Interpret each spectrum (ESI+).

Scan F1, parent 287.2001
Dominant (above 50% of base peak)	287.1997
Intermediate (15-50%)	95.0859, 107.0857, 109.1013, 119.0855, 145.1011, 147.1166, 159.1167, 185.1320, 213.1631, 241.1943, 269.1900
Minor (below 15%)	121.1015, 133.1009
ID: Losses from the precursor: H2O to 269.1900, CH2O2 to 241.1943. Fragments with one fitting formula: 159.1167 C12H15+, 145.1011 C11H13+, 119.0855 C9H11+, 107.0857 C8H11+, 95.0859 C7H11+. Observed at 212 s.

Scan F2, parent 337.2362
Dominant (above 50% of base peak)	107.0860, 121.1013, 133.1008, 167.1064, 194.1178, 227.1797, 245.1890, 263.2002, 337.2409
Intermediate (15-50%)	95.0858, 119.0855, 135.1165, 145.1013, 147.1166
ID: Fragments with one fitting formula: 135.1165 C10H15+, 133.1008 C10H13+, 121.1013 C9H13+, 107.0860 C8H11+, 95.0858 C7H11+. Observed at 222 s.

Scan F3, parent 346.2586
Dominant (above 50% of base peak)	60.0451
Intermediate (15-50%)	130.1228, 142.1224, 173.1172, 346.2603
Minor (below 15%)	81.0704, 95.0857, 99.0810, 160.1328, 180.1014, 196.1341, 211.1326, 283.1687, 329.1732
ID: Fragments with one fitting formula: 173.1172 C9H17O3+, 142.1224 C8H16NO+, 130.1228 C7H16NO+, 99.0810 C6H11O+, 81.0704 C6H9+. Observed at 219 s.

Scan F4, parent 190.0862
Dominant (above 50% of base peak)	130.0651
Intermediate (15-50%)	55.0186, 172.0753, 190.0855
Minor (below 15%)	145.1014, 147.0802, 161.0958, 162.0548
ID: Losses from the precursor: H2O to 172.0753, C2H4O2 to 130.0651. Tentatively Indole-3-propionic acid, O=C(O)CCc1c[nH]c2ccccc12 (C11H11NO2, [M+H]+). Likely class: Indoles and derivatives. Confidence 0.56. Observed at 222 s.
Candidates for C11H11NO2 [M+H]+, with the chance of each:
  Indole-3-propionic acid, O=C(O)CCc1c[nH]c2ccccc12, p=56%
  other, p=44%

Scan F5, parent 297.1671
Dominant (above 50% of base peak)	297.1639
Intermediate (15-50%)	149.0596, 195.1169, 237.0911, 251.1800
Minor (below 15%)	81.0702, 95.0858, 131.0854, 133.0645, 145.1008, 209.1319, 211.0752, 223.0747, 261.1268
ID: Fragments with one fitting formula: 145.1008 C11H13+, 131.0854 C10H11+, 95.0858 C7H11+, 81.0702 C6H9+. Observed at 224 s.

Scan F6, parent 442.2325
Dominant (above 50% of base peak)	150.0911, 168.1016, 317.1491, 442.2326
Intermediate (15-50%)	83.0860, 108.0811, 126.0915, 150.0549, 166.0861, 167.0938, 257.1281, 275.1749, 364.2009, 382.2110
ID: Tentative composition C24H32N3O5+. Confidence 0.83. Observed at 216 s.

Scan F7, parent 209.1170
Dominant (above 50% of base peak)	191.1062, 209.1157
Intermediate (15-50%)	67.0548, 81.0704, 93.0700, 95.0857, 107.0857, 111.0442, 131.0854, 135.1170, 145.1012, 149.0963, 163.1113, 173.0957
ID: Losses from the precursor: H2O to 191.1062, CH2O2 to 163.1113, C2H4O2 to 149.0963, CH2O2 + H2O to 145.1012. Fragments with one fitting formula: 149.0963 C10H13O+, 145.1012 C11H13+, 111.0442 C6H7O2+, 95.0857 C7H11+, 93.0700 C7H9+. Observed at 211 s.

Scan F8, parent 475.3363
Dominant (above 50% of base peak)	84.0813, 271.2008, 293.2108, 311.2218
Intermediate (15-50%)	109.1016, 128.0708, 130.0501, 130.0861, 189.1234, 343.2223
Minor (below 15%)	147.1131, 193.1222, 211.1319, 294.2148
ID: Tentative composition C24H47N2O7+. Confidence 0.59. Observed at 214 s.

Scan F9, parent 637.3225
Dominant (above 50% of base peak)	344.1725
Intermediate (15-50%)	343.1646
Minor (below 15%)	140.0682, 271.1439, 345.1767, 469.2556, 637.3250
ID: Tentative composition C34H45N4O8+. This ion alone may not settle the call. Confidence 0.75. Observed at 214 s.

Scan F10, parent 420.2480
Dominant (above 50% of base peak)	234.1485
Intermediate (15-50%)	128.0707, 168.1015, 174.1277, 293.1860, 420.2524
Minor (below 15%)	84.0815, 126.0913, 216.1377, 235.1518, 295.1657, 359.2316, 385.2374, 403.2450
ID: Tentative composition C22H34N3O5+. Confidence 0.76. Observed at 215 s.

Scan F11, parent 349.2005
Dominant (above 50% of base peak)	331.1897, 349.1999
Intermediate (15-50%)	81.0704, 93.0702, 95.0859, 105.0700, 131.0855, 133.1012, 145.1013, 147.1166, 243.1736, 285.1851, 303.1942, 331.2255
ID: Losses from the precursor: H2O to 331.1897, CH2O2 + H2O to 285.1851. C20H29O5+; most likely C20H28O5 as [M+H]+. No structure assigned. Confidence 0.82. Observed at 212 s.

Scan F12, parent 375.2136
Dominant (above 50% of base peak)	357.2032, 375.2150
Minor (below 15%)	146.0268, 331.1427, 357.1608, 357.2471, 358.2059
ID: Losses from the precursor: H2O to 357.2032. C20H32NaO5+; most likely C20H32O5 as [M+Na]+. No structure assigned. A better scan would help confirm this. Confidence 0.89. Observed at 212 s.
Candidates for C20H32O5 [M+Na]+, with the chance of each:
  Prostaglandin E2, CCCCCC(O)C=CC1C(O)CC(=O)C1CC=CCCCC(=O)O, p=40%
  PGI2, CCCCCC(O)C=CC1C(O)CC2OC(=CCCCC(=O)O)CC21, p=21%
  PGD2 (LMFA03010004), CCCCCC(O)C=CC1C(=O)CC(O)C1CC=CCCCC(=O)O, p=8%
  Prostaglandin H2, CCCCCC(O)C=CC1C2CC(OO2)C1CC=CCCCC(=O)O, p=3%
  other, p=28%

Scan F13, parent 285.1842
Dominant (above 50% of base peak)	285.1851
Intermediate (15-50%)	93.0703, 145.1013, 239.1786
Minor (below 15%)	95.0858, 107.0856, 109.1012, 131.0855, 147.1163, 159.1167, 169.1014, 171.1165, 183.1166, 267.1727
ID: Losses from the precursor: CH2O2 to 239.1786. The ion is C19H25O2+. Confidence 1.00. Observed at 219 s.

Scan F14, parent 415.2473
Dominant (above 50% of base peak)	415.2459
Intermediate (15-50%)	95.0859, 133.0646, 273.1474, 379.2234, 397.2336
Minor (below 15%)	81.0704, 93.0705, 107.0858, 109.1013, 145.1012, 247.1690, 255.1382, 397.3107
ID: Fragments with one fitting formula: 133.0646 C9H9O+, 109.1013 C8H13+, 107.0858 C8H11+, 95.0859 C7H11+, 81.0704 C6H9+. Observed at 220 s.

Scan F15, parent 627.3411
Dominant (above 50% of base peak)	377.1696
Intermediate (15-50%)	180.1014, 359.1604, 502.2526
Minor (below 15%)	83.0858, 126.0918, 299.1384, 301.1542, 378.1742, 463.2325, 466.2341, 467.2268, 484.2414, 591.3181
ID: Tentative composition C33H47N4O8+. Observed at 223 s.

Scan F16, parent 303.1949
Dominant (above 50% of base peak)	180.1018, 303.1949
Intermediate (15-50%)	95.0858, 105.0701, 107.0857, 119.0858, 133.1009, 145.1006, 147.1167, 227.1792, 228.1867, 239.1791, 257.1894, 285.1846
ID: Losses from the precursor: H2O to 285.1846, CH2O2 to 257.1894, CH2O2 + H2O to 239.1791. The ion is C19H27O3+. Confidence 1.00. Observed at 210 s.

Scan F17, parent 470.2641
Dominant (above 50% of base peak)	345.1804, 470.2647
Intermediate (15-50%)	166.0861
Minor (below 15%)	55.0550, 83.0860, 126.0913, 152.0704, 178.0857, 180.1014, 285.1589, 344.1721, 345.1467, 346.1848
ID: Tentative composition C26H36N3O5+. Possibly formed in the source. Confidence 0.81. Observed at 217 s.

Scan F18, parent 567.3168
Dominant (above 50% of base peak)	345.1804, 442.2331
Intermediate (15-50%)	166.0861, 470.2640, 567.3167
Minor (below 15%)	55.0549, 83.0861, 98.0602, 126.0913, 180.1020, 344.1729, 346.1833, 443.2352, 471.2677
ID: Fragments with one fitting formula: 126.0913 C7H12NO+, 98.0602 C5H8NO+, 83.0861 C6H11+, 55.0549 C4H7+. Observed at 212 s.

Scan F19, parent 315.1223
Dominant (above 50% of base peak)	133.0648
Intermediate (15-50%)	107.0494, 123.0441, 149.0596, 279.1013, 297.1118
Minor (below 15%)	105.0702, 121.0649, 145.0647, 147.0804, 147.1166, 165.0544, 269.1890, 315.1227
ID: Losses from the precursor: H2O to 297.1118, 2 H2O to 279.1013. [M+H]+ of C18H18O5; a weak lead is 6-Hydroxyenterolactone, O=C1OCC(Cc2cccc(O)c2)C1Cc1cc(O)ccc1O or something close to it. Likely class: Furanoid lignans. Confidence 0.52. Observed at 213 s.
Candidates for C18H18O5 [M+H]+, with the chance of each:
  5-Hydroxyenterolactone, O=C1OCC(Cc2cccc(O)c2)C1Cc1cc(O)cc(O)c1, p=26%
  4'-Hydroxyenterolactone, O=C1OCC(Cc2ccc(O)c(O)c2)C1Cc1cccc(O)c1, p=10%
  4-Hydroxyenterolactone, O=C1OCC(Cc2cccc(O)c2)C1Cc1ccc(O)c(O)c1, p=8%
  6'-Hydroxyenterolactone, O=C1OCC(Cc2cc(O)ccc2O)C1Cc1cccc(O)c1, p=4%
  6-Hydroxyenterolactone, O=C1OCC(Cc2cccc(O)c2)C1Cc1cc(O)ccc1O, p=4%
  other, p=48%

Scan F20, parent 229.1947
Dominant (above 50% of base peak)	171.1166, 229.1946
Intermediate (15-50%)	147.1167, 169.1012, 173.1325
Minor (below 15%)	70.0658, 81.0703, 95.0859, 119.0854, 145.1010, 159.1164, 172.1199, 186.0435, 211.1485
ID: Losses from the precursor: C4H8 to 173.1325. Fragments with one fitting formula: 173.1325 C13H17+, 171.1166 C13H15+, 147.1167 C11H15+, 119.0854 C9H11+, 95.0859 C7H11+. Observed at 213 s.

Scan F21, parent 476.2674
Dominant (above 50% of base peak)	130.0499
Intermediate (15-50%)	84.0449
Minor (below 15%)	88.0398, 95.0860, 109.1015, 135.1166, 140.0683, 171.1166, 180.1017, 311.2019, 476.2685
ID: Fragments with one fitting formula: 130.0499 C5H8NO3+, 109.1015 C8H13+, 84.0449 C4H6NO+. Candidate ion formulas, none certain: C23H42NO7S+ 0.40. Observed at 223 s.

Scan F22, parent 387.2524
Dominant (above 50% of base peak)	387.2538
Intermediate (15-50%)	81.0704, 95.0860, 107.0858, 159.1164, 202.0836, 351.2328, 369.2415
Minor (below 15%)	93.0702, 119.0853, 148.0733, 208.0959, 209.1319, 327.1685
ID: Losses from the precursor: 2 H2O to 351.2328. Fragments with one fitting formula: 119.0853 C9H11+, 107.0858 C8H11+, 95.0860 C7H11+, 93.0702 C7H9+, 81.0704 C6H9+. Observed at 213 s.

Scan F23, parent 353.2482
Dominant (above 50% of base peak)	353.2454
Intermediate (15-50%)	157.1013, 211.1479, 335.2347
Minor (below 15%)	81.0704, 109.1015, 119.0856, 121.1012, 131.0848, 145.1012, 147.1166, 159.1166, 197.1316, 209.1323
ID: Fragments with one fitting formula: 159.1166 C12H15+, 157.1013 C12H13+, 147.1166 C11H15+, 119.0856 C9H11+, 81.0704 C6H9+. Observed at 215 s.

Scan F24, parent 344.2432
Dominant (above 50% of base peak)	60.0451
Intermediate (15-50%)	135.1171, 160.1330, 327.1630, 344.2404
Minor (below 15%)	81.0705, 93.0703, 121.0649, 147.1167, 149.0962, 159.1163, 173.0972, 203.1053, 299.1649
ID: Tentative composition C18H34NO5+. The call may need more than this one scan. Confidence 0.56. Observed at 223 s.

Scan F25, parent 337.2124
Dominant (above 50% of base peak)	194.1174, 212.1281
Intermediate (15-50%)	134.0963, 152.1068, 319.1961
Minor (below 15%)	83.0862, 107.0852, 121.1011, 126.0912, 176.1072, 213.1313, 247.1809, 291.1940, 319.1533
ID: Tentative composition C21H30NaO2+. This ion alone may not settle the call. Some main peaks are unassigned, so the spectrum may be mixed. Observed at 224 s.

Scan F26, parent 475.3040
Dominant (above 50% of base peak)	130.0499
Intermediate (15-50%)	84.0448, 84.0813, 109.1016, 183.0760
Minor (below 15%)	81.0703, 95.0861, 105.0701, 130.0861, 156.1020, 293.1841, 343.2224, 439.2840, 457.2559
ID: Losses from the precursor: 2 H2O to 439.2840. Fragments with one fitting formula: 130.0861 C6H12NO2+, 130.0499 C5H8NO3+, 109.1016 C8H13+, 84.0813 C5H10N+, 84.0448 C4H6NO+. Observed at 210 s.

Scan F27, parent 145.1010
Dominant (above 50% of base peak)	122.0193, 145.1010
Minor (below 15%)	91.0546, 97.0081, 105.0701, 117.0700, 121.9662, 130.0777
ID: Losses from the precursor: C2H4 to 117.0700. The ion is C11H13+. Observed at 216 s.

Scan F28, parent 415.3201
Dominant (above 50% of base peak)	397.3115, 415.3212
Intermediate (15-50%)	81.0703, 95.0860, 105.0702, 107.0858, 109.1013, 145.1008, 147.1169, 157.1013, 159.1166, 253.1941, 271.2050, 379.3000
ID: Losses from the precursor: H2O to 397.3115, 2 H2O to 379.3000. Fragments with one fitting formula: 159.1166 C12H15+, 147.1169 C11H15+, 109.1013 C8H13+, 107.0858 C8H11+, 81.0703 C6H9+. Observed at 217 s.

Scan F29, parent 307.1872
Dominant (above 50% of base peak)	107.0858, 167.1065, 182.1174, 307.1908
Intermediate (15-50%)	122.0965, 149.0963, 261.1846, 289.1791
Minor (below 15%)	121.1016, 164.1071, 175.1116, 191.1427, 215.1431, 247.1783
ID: Tentative composition C18H27O4+. Confidence 0.80. Observed at 225 s.

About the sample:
Source: Rattus norvegicus
MS platform: Q Exactive
Time: time point 2
Method: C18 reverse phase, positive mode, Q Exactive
Latitude and longitude as deposited: 42.06 N, 87.67 W
Material: feces
Extract: methanol-water methanol-water (1:1)
Treatment: control diet
Strain: Sprague Dawley
Dataset: ONR Primary - Stool and Plasma
Keywords: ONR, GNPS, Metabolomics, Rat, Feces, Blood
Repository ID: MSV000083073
